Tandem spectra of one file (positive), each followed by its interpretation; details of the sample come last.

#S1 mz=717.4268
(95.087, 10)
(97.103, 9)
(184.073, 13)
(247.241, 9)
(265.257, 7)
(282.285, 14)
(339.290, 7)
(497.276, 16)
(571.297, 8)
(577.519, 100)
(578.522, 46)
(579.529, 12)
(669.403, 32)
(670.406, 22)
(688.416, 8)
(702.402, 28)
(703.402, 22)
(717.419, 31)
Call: Small ions: 95.087 C7H11+. Retention 10.8 min.

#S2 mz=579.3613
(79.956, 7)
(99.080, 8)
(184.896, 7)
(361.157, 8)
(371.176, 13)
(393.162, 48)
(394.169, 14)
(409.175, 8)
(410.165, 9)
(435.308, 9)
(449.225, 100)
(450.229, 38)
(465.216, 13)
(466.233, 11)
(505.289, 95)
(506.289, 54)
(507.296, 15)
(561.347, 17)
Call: Ranked ion formulas (unconfirmed): C38H47N2O3+ (score 0.17, explains 84%). Retention 10.0 min.

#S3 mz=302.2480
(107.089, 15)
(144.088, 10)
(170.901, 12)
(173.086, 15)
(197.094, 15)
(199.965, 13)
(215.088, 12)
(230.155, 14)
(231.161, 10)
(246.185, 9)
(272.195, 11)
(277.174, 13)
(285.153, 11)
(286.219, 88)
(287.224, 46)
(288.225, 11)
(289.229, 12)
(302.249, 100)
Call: Ion formula probably C20H32NO+. Retention 9.3 min.

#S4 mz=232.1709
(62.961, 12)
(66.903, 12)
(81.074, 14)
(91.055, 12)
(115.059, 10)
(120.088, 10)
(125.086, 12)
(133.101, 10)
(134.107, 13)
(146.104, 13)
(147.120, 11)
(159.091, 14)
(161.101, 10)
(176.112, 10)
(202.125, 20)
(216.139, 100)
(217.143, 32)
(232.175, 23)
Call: Ion formula probably C15H22NO+. Much of the strong signal is not assigned to this ion. Retention 7.6 min.

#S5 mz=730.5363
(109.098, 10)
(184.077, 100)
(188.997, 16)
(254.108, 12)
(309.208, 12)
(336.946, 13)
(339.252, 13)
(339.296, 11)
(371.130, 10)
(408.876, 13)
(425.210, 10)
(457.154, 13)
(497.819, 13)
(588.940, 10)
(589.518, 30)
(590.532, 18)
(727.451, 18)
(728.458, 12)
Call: Ion formula probably C40H77NO8P+. Class: Glycerophospholipids. Confidence 0.84. Retention 7.3 min.
Peak formulas, by exact mass: m/z 589.518 C38H69O4+ (loss of C2H8NO4P); m/z 339.252 C20H35O4+; m/z 184.077 C12H10NO+

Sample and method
Instrument: maXis
Run type: blank
Project: CF Strains ASM Media
